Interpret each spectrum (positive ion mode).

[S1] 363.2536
Vs 60-100% at m/z 57.0704 [C4H9+]	149.0234 [C8H5O3+].
M 5-25% at m/z 70.0655	86.0964	159.0280	203.1024	217.1379	231.0964	346.0929.
W 0-5% at m/z 58.0737	74.0604	90.9768	123.0438 [C7H7O2+]	140.0700	172.8241	267.7041	346.1738	352.4196.
What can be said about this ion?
Likely formula C22H34O4 ([M+H]+, ion C22H35O4+). This scan alone may not settle the call. RT 1.4 min.
Structure candidates for C22H34O4 [M+H]+, most likely first: Diisoheptyl phthalate, CC(C)CCCCOC(=O)c1ccccc1C(=O)OCCCCC(C)C 0.30; Diheptyl phthalate, CCCCCCCOC(=O)c1ccccc1C(=O)OCCCCCCC 0.18; something else 0.52

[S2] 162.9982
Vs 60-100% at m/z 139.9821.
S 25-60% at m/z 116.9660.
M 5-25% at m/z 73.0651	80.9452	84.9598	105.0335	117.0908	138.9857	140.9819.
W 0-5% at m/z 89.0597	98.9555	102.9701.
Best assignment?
Likely inorganic or metal-containing ion. RT 1.3 min.

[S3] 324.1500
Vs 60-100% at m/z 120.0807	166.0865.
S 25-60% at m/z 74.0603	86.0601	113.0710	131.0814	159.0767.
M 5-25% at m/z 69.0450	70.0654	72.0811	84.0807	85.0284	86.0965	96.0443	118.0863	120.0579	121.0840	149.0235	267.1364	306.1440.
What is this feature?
By mass alone: 120.0807 C8H10N+, 118.0863 C5H12NO2+, 113.0710 C5H9N2O+, 86.0965 C5H12N+, 86.0601 C4H8NO+, 85.0284 C4H5O2+, 84.0807 C5H10N+, 74.0603 C3H8NO+, 72.0811 C4H10N+, 70.0654 C4H8N+, 69.0450 C3H5N2+. Often a marker: 120.0807 (phenylalanine immonium); isomers are possible. Formula: undetermined. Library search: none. RT 1.2 min.

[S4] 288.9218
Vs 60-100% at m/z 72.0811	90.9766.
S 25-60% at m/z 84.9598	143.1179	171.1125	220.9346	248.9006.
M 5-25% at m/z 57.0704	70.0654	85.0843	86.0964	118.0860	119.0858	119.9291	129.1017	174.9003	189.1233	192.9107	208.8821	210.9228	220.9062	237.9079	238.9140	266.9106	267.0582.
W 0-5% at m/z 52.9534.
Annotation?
Likely inorganic or metal-containing ion. This scan alone may not settle the call. RT 1.3 min.

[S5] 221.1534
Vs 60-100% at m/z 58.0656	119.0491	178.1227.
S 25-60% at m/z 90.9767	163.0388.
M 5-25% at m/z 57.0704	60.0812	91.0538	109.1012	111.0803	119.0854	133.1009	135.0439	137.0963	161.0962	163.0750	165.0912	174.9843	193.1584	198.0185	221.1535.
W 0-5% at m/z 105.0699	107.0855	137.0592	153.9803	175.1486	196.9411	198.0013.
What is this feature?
Likely formula C14H20O2 ([M+H]+, ion C14H21O2+). Much of the strong signal is not assigned to this ion. RT 1.3 min.

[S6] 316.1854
Vs 60-100% at m/z 70.0654 [C4H8N+]	116.0707 [C5H10NO2+]	149.0595 [C9H9O2+].
S 25-60% at m/z 72.0810 [C4H10N+]	86.0963 [C5H12N+]	157.0974 [C7H13N2O2+]	173.1288 [C8H17N2O2+]	229.1541 [C11H21N2O3+ loss of C3H5NO2].
M 5-25% at m/z 81.0702 [C6H9+]	84.0809 [C5H10N+]	105.0334 [C7H5O+]	129.1022 [C6H13N2O+]	130.0858 [C6H12NO2+]	136.0758 [C8H10NO+]	150.0630	185.0919 [C8H13N2O3+]	187.1115 [C13H15O+]	201.1241 [C9H17N2O3+]	213.1657	216.1230 [C10H18NO4+]	228.1588 [C12H22NO3+ loss of C2H4N2O2]	269.1898	316.1831 [precursor].
W 0-5% at m/z 60.0451 [C2H6NO+].
Identity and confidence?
[M+H]+ of C14H25N3O5; a weak lead is Ser-Pro-Ile, CCC(C)C(NC(=O)C1CCCN1C(=O)C(N)CO)C(=O)O or something close to it. RT 1.4 min.
Structure candidates for C14H25N3O5 [M+H]+, most likely first: Ser-Pro-Ile, CCC(C)C(NC(=O)C1CCCN1C(=O)C(N)CO)C(=O)O 0.14; something else 0.86

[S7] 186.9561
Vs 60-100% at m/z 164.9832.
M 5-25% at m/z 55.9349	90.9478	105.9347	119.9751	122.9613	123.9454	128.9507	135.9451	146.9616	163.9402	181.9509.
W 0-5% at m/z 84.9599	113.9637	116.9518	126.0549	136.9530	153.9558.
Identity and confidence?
Likely inorganic or metal-containing ion. RT 1.3 min.

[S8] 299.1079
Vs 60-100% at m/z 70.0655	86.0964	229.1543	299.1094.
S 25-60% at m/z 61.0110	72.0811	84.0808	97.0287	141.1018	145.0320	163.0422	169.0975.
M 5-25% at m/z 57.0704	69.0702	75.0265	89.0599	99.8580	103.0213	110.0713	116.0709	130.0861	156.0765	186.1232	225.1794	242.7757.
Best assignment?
By mass alone: 116.0709 C5H10NO2+, 89.0599 C4H9O2+, 86.0964 C5H12N+, 84.0808 C5H10N+, 72.0811 C4H10N+, 70.0655 C4H8N+, 69.0702 C5H9+, 57.0704 C4H9+. Often a marker: 86.0964 (leucine or isoleucine immonium), 84.0808 (lysine or pipecolate immonium), 70.0655 (proline immonium); isomers are possible. Formula: undetermined. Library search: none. RT 1.4 min.

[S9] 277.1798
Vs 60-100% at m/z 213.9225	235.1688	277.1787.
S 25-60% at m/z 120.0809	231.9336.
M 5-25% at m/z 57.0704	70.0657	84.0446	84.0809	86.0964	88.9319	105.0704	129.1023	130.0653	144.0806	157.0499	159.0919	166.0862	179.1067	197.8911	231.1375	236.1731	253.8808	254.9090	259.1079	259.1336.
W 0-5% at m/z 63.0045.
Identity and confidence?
Mass differences fit C2H2O to 235.1688, C2H6O to 231.1375. By mass alone: 105.0704 C8H9+, 86.0964 C5H12N+, 84.0809 C5H10N+, 84.0446 C4H6NO+, 70.0657 C4H8N+, 57.0704 C4H9+. Formula: undetermined. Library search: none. RT 1.2 min.

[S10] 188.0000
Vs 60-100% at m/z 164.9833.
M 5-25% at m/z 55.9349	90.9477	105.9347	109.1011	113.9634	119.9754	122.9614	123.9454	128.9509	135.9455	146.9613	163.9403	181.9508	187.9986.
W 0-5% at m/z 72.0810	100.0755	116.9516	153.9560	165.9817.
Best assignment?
Likely inorganic or metal-containing ion. RT 1.2 min.

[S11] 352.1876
Vs 60-100% at m/z 72.0810 [C4H10N+]	143.1181 [C7H15N2O+].
S 25-60% at m/z 120.0807 [C8H10N+]	136.0758 [C8H10NO+]	171.1127 [C8H15N2O2+]	182.0809 [C9H12NO3+].
M 5-25% at m/z 70.0654 [C4H8N+]	84.0811 [C5H10N+]	86.0966 [C5H12N+]	90.9766	165.0548 [C9H9O3+]	173.0606 [C11H9O2+]	186.0888	263.1006.
W 0-5% at m/z 61.9894	85.0289	328.6728.
Best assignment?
[M+H]+ of C17H25N3O5; a weak lead is Val-Ala-Tyr, CC(NC(=O)C(N)C(C)C)C(=O)NC(Cc1ccc(O)cc1)C(=O)O or something close to it. This scan alone may not settle the call. RT 1.3 min.
Structure candidates for C17H25N3O5 [M+H]+, most likely first: Val-Ala-Tyr, CC(NC(=O)C(N)C(C)C)C(=O)NC(Cc1ccc(O)cc1)C(=O)O 0.32; Ala-Val-Tyr, CC(N)C(=O)NC(C(=O)NC(Cc1ccc(O)cc1)C(=O)O)C(C)C 0.03; something else 0.65

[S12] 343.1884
Vs 60-100% at m/z 343.1881 [precursor].
S 25-60% at m/z 284.1390 [C16H18N3O2+ loss of CH5N3].
M 5-25% at m/z 130.0650 [C9H8N+]	153.0661 [C7H9N2O2+]	155.0815 [C7H11N2O2+]	170.0599 [C11H8NO+]	285.1414	326.1611 [C17H20N5O2+ loss of NH3].
W 0-5% at m/z 70.0654 [C4H8N+]	72.0811	86.0965 [C5H12N+]	105.0335	116.0703	132.0807 [C9H10N+]	152.0815 [C7H10N3O+]	163.0751 [C10H11O2+]	197.1028 [C8H13N4O2+]	229.1539	243.9084	277.7978	283.1552 [C16H19N4O+ loss of CH4N2O]	305.8571	327.1662.
Best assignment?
[M+H]+ of C17H22N6O2; a weak lead is NC(N)=NCCCC1NC(=O)C(Cc2c[nH]c3ccccc23)NC1=O or something close to it. Class: Indoles and derivatives. RT 1.2 min.
Structure candidates for C17H22N6O2 [M+H]+, most likely first: NC(N)=NCCCC1NC(=O)C(Cc2c[nH]c3ccccc23)NC1=O 0.55; something else 0.45

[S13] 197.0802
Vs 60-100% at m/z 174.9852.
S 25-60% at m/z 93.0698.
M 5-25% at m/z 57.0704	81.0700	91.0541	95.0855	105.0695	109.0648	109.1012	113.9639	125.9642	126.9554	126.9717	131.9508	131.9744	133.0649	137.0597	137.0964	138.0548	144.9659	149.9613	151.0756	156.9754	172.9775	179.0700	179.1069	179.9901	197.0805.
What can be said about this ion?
Likely formula C10H12O4 ([M+H]+, ion C10H13O4+). Much of the strong signal is not assigned to this ion. RT 1.4 min.

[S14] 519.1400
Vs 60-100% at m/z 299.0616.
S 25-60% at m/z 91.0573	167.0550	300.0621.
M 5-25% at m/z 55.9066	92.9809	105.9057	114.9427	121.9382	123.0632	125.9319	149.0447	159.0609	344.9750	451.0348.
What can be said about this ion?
Likely siloxane background ion. RT 1.3 min.

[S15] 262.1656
Vs 60-100% at m/z 86.0964 [C5H12N+].
S 25-60% at m/z 132.1017 [C6H14NO2+]	245.0919.
M 5-25% at m/z 57.0703 [C4H9+]	84.0445 [C4H6NO+]	84.9597	139.0391 [C7H7O3+]	144.0807 [C10H10N+]	149.0959 [C10H13O+]	150.0587	159.0919	169.0506	202.0856	203.0692	211.0603	229.0702	237.9084.
W 0-5% at m/z 69.0340 [C4H5O+]	69.0704 [C5H9+]	72.0811 [C4H10N+]	84.0811 [C5H10N+]	123.0802 [C8H11O+]	170.0603	171.1171	217.1192.
What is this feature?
Best ion formula, uncertain: C12H24NO5+. This scan alone may not settle the call. RT 1.3 min.

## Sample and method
Species: Rattus norvegicus
Instrument: Q Exactive
Preparation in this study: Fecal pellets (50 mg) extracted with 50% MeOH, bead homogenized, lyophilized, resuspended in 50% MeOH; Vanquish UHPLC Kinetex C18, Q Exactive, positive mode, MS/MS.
Material: feces
Dataset: ONR RatStudy
Tags: Sleep Deprivation
Repository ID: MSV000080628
